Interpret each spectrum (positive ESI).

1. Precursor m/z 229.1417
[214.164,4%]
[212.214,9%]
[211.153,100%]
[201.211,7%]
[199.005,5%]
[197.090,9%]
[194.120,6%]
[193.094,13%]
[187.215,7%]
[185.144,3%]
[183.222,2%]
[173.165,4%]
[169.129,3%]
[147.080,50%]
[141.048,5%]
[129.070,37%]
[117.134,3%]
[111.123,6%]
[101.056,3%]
Best ion formula, uncertain: C12H21O4+. A better scan would help confirm this. Much of the strong signal is not assigned to this ion. Retention time: 11.0 min.

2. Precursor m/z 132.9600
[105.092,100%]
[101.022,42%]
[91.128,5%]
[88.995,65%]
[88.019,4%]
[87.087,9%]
Likely inorganic or metal-containing ion. A better scan would help confirm this. Confidence 0.78. Retention time: 11.1 min.

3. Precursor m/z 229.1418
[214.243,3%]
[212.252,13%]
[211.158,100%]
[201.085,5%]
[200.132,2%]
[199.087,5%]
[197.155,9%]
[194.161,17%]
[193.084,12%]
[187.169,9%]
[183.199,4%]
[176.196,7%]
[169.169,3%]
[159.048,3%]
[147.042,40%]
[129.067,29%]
Best ion formula, uncertain: C12H21O4+. A better scan would help confirm this. Much of the strong signal is not assigned to this ion. Retention time: 11.1 min.

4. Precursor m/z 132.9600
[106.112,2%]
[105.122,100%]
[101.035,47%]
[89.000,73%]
Likely inorganic or metal-containing ion. A better scan would help confirm this. Confidence 0.78. Retention time: 11.1 min.

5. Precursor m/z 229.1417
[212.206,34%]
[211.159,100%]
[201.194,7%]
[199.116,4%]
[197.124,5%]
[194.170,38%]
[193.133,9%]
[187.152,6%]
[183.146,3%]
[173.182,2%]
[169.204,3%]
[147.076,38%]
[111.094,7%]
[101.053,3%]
Best ion formula, uncertain: C12H21O4+. A better scan would help confirm this. Much of the strong signal is not assigned to this ion. Retention time: 11.1 min.

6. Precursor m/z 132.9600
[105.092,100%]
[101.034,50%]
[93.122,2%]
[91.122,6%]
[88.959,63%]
Likely inorganic or metal-containing ion. A better scan would help confirm this. Confidence 0.78. Retention time: 11.1 min.

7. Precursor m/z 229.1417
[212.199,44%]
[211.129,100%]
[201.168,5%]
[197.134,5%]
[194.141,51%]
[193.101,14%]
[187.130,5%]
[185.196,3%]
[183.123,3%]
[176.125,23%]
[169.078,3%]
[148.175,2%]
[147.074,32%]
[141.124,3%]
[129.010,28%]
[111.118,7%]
Best ion formula, uncertain: C12H21O4+. A better scan would help confirm this. Much of the strong signal is not assigned to this ion. Retention time: 11.1 min.

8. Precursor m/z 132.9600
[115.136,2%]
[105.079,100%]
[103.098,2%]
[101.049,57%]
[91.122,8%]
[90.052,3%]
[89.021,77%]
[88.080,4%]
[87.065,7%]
Likely inorganic or metal-containing ion. A better scan would help confirm this. Confidence 0.78. Retention time: 11.1 min.

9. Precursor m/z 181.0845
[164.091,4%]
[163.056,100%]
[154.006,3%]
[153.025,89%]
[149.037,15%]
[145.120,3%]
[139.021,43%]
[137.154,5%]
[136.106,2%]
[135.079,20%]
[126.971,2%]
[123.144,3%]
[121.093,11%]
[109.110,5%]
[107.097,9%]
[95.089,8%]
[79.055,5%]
Best ion formula, uncertain: C10H13O3+. A better scan would help confirm this. Much of the strong signal is not assigned to this ion. Retention time: 11.1 min.

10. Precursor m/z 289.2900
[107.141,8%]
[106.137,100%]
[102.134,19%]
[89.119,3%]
Best ion formula, uncertain: C17H38NO2+. What was isolated is the M+1 isotope of that ion. Retention time: 11.2 min.

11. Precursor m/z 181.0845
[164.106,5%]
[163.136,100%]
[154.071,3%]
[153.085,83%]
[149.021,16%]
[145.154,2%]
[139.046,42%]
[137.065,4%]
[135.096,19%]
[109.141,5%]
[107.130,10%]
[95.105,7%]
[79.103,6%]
Best ion formula, uncertain: C10H13O3+. A better scan would help confirm this. Much of the strong signal is not assigned to this ion. Retention time: 11.2 min.

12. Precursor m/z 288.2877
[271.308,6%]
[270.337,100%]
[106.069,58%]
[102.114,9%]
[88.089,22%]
Best ion formula, uncertain: C17H38NO2+. A better scan would help confirm this. Much of the strong signal is not assigned to this ion. Retention time: 11.2 min.

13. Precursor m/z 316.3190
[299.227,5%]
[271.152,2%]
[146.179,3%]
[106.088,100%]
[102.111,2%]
Best ion formula, uncertain: C19H42NO2+. A better scan would help confirm this. Much of the strong signal is not assigned to this ion. Retention time: 11.2 min.

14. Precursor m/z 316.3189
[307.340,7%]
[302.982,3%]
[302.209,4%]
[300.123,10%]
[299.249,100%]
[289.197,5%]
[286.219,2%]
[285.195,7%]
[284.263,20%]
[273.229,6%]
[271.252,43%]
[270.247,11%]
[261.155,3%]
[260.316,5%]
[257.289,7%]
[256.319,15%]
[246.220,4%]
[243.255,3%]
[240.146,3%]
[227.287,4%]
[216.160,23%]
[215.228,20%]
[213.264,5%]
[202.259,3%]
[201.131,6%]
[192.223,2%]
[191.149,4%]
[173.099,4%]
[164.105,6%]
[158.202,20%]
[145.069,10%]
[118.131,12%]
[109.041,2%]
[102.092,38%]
Best ion formula, uncertain: C19H42NO2+. A better scan would help confirm this. Much of the strong signal is not assigned to this ion. Retention time: 11.2 min.

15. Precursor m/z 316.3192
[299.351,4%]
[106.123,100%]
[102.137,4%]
Best ion formula, uncertain: C19H42NO2+. A better scan would help confirm this. Much of the strong signal is not assigned to this ion. Retention time: 11.2 min.

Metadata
Species: Homo sapiens
Instrument: LTQ Orbitrap Velos (Thermo Scientific)
This injection: material: maternal plasma
Dataset: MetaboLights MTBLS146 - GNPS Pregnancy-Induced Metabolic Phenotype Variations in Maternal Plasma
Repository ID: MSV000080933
